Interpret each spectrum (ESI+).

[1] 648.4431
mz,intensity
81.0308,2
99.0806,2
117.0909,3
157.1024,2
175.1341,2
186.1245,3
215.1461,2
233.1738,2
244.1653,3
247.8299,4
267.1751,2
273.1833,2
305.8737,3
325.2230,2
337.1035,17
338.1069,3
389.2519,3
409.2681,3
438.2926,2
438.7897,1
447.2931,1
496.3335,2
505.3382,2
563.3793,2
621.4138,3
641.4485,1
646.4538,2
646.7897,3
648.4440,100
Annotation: Fragments with one fitting formula: 117.0909 C6H13O2+, 99.0806 C6H11O+. Retention time: 9.8 min.

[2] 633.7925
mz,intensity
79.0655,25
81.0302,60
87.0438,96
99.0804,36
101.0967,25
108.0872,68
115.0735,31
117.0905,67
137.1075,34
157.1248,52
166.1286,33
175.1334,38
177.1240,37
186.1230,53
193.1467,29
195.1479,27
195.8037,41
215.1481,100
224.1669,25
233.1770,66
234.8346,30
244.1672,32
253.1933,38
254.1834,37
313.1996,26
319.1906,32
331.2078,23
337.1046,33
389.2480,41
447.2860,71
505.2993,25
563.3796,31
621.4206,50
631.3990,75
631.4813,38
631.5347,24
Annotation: Fragments with one fitting formula: 137.1075 C8H13N2+, 101.0967 C6H13O+, 87.0438 C4H7O2+. Retention time: 9.8 min.

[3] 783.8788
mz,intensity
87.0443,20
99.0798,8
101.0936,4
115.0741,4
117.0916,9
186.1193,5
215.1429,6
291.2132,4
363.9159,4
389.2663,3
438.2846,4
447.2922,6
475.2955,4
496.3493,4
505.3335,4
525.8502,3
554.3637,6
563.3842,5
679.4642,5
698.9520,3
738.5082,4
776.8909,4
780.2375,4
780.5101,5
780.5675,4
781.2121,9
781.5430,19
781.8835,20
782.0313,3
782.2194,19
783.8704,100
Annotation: Fragments with one fitting formula: 117.0916 C6H13O2+, 87.0443 C4H7O2+. Retention time: 9.8 min.

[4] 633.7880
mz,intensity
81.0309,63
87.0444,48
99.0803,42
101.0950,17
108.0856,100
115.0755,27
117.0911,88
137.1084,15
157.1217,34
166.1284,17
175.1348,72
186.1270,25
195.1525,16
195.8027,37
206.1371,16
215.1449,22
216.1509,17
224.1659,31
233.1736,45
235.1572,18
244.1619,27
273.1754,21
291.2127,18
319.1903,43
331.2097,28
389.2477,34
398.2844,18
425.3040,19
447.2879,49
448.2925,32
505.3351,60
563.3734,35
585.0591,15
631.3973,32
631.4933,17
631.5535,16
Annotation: Fragments with one fitting formula: 117.0911 C6H13O2+, 115.0755 C6H11O2+, 87.0444 C4H7O2+. Retention time: 9.8 min.

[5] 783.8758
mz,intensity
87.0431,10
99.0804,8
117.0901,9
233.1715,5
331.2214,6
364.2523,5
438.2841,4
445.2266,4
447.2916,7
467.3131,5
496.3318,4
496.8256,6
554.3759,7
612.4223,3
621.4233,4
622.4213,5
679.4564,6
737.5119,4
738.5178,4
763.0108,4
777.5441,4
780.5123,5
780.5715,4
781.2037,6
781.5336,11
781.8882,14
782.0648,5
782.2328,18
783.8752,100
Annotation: Fragments with one fitting formula: 99.0804 C6H11O+, 87.0431 C4H7O2+. Retention time: 9.8 min.

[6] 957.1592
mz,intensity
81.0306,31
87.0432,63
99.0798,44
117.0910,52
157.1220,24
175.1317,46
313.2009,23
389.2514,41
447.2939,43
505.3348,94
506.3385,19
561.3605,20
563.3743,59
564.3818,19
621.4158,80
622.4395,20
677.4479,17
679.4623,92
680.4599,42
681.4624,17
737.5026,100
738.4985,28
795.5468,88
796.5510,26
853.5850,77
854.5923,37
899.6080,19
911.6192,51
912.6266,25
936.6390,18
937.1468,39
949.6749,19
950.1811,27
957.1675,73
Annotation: Fragments with one fitting formula: 117.0910 C6H13O2+, 87.0432 C4H7O2+. Retention time: 9.8 min.

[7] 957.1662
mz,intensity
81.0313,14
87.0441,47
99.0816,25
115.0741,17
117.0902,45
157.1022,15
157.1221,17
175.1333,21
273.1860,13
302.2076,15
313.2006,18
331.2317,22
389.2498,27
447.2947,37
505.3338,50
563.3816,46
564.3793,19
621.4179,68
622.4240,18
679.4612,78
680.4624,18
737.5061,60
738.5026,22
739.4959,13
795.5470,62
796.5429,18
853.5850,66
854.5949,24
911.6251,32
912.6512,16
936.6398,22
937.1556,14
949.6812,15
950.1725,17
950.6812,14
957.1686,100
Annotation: Neutral losses: HF to 937.1556. Fragments with one fitting formula: 87.0441 C4H7O2+. Retention time: 9.8 min.

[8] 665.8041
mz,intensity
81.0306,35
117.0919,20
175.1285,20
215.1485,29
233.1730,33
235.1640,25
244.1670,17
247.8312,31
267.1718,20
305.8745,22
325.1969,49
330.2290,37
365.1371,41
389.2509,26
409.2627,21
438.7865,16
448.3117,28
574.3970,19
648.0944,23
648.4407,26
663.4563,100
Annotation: Likely inorganic or metal-containing ion. This scan alone may not settle the call. Retention time: 9.9 min.

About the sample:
Species: Homo sapiens
Instrument: maXis
Material: feces
Study: Danone fermentation study
